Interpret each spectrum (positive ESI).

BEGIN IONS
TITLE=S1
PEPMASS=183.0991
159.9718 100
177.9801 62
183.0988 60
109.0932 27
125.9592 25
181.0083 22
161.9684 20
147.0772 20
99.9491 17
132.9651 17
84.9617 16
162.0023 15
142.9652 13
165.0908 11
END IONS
Reads as inorganic or metal-containing ion. A better scan would help confirm this. (p = 0.77). Observed at 1.9 min.

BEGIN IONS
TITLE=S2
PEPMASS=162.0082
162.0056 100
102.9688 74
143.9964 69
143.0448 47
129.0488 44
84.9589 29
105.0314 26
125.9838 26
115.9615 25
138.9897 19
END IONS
Reads as inorganic or metal-containing ion. A better scan would help confirm this. (p = 0.75). Observed at 1.7 min.

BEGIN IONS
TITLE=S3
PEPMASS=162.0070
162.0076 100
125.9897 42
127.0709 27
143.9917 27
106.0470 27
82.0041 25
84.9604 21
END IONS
Reads as inorganic or metal-containing ion. A better scan would help confirm this. (p = 0.78). Observed at 1.8 min.

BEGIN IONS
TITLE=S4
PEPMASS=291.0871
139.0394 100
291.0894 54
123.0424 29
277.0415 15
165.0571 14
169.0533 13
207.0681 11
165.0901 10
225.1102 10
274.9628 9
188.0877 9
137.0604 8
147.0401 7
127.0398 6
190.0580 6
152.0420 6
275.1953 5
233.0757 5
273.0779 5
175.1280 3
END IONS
Ion C15H15O6+, likely [M+H]+ of C15H14O6; structure open. A better scan would help confirm this. (p = 0.88). Observed at 1.9 min.
Candidates for C15H14O6 [M+H]+, with the chance of each: 32% epicatechin, Oc1cc(O)c2c(c1)OC(c1ccc(O)c(O)c1)C(O)C2; 5% 3`,4,4`,5,7-Pentahydroxyflavan, Oc1cc(O)c2c(c1)OC(c1ccc(O)c(O)c1)CC2O; 3% 2-(2,3-dihydroxyphenyl)-3,4-dihydro-2H-chromene-3,5,7-triol, Oc1cc(O)c2c(c1)OC(c1cccc(O)c1O)C(O)C2; 60% something else
Peak formulas, by exact mass: 123.0424 C7H7O2+; 127.0398 C6H7O3+; 137.0604 C8H9O2+; 139.0394 C7H7O3+; 273.0779 C15H13O5+ loss of H2O; 291.0894 C15H15O6+ precursor

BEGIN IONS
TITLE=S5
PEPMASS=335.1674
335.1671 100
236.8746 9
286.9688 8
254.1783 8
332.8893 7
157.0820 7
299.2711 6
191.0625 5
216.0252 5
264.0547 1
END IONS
Ion formula probably C13H28NaO8+. Another ion of the same compound would help confirm this. Observed at 1.9 min.

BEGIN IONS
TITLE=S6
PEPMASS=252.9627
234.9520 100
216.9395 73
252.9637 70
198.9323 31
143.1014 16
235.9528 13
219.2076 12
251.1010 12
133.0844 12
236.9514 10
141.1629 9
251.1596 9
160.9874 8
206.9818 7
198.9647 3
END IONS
Reads as inorganic or metal-containing ion. (p = 0.80). Observed at 1.5 min.

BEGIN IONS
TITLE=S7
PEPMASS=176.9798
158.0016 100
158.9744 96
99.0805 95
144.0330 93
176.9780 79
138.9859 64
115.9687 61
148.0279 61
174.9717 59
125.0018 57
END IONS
Ion formula probably C6H2NaO5+. Another ion of the same compound would help confirm this. Some main peaks are unassigned, so the spectrum may be mixed. Observed at 1.5 min.

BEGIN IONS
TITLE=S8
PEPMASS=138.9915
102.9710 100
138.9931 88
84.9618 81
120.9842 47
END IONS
Likely calcium adduct ion: CaCH7O5+. (p = 0.79). Observed at 1.6 min.

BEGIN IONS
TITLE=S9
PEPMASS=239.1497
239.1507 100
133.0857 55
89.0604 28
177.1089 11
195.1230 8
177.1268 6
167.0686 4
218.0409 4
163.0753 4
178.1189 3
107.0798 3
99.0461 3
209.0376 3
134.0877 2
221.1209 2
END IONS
[M+H]+ of C10H22O6, probably pentaethylene glycol, OCCOCCOCCOCCOCCO. A better scan would help confirm this. (p = 0.83). Observed at 1.7 min.
Candidates for C10H22O6 [M+H]+, with the chance of each: 83% pentaethylene glycol, OCCOCCOCCOCCOCCO; 17% something else
Peak formulas, by exact mass: 89.0604 C4H9O2+ (piece *CCOCCO); 133.0857 C6H13O3+ (piece *CCOCCOCCO); 195.1230 C8H19O5+ loss of C2H4O; 239.1507 C10H23O6+ precursor

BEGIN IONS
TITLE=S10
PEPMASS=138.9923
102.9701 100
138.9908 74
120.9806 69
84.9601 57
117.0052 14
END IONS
Likely calcium adduct ion: CaCH7O5+. (p = 0.79). Observed at 1.6 min.

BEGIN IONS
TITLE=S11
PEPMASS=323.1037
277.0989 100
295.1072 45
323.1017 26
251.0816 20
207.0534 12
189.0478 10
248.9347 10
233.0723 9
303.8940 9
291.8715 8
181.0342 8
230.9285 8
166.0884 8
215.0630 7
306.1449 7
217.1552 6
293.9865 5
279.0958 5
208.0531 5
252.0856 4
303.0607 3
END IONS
Ion formula probably C18H15N2O4+. A better scan would help confirm this. (p = 0.73). Observed at 1.5 min.
Peak formulas, by exact mass: 233.0723 C15H9N2O+ loss of C3H6O3; 251.0816 C15H11N2O2+ loss of C3H4O2; 277.0989 C17H13N2O2+ loss of CH2O2; 295.1072 C17H15N2O3+ loss of CO; 323.1017 C18H15N2O4+ precursor

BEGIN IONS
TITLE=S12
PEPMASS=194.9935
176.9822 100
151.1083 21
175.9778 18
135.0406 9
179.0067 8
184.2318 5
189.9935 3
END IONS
Reads as inorganic or metal-containing ion. (p = 0.80). Observed at 1.7 min.

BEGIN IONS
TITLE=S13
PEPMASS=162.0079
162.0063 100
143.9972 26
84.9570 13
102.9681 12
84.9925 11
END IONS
Reads as inorganic or metal-containing ion. A better scan would help confirm this. (p = 0.78). Observed at 1.8 min.

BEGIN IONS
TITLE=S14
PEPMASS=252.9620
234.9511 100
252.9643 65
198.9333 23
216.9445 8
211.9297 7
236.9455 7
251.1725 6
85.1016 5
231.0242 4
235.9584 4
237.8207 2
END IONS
Reads as inorganic or metal-containing ion. (p = 0.80). Observed at 1.5 min.

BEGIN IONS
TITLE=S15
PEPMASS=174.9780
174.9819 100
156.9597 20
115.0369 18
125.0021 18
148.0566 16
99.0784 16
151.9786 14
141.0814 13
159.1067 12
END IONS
Reads as inorganic or metal-containing ion. A better scan would help confirm this. (p = 0.65). Observed at 1.7 min.

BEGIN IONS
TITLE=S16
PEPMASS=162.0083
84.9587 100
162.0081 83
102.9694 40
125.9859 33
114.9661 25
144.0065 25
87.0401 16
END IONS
Reads as inorganic or metal-containing ion. (p = 0.80). Observed at 1.9 min.

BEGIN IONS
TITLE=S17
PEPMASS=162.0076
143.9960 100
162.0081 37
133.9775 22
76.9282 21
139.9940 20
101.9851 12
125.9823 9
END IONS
Likely iron adduct ion: FeC3H10N2O2+. A better scan would help confirm this. (p = 0.92). Observed at 1.9 min.

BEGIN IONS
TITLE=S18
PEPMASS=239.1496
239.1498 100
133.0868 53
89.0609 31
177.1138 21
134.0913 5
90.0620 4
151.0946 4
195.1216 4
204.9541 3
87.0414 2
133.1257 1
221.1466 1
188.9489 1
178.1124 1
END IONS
[M+H]+ of C10H22O6, probably pentaethylene glycol, OCCOCCOCCOCCOCCO. Likely class: Organooxygen compounds. (p = 0.87). Observed at 1.8 min.
Candidates for C10H22O6 [M+H]+, with the chance of each: 87% pentaethylene glycol, OCCOCCOCCOCCOCCO; 13% something else
Peak formulas, by exact mass: 89.0609 C4H9O2+ (piece *CCOCCO); 133.0868 C6H13O3+ (piece *CCOCCOCCO); 177.1138 C8H17O4+ (piece *CCOCCOCCOCCO); 195.1216 C8H19O5+ loss of C2H4O; 239.1498 C10H23O6+ precursor

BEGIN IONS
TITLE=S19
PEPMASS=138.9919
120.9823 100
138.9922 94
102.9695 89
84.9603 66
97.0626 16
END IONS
Likely calcium adduct ion: CaCH7O5+. (p = 0.79). Observed at 1.6 min.

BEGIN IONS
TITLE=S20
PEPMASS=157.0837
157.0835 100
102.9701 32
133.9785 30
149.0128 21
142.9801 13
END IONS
Ion formula probably C6H14NaO3+. A better scan would help confirm this. Observed at 1.6 min.

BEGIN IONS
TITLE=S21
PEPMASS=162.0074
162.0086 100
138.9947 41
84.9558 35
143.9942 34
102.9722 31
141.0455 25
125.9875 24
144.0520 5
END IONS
Reads as inorganic or metal-containing ion. (p = 0.80). Observed at 1.8 min.

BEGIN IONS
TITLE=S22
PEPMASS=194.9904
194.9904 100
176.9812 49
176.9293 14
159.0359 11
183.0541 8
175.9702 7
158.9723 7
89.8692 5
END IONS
Ion formula C6H4NaO6+; adduct and structure open. A better scan would help confirm this. (p = 0.97). Observed at 1.7 min.
Candidates for C6H4O6 [M+Na]+, with the chance of each: 13% Tetrahydroxyquinone, O=C1C(O)=C(O)C(=O)C(O)=C1O; 8% 3,5-dihydroxy-4-oxo-4H-pyran-2-carboxylic acid, O=C(O)c1occ(O)c(=O)c1O; 79% something else

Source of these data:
Source: Homo sapiens
Instrument: maXis
Sample metadata: clinical group: healthy; method: C18 reverse phase, ESI positive, maXis; extract: ethanol-water 1:1; material: facial skin swab
Data set: Shiseido skin samples
Tags: skin, beauty products
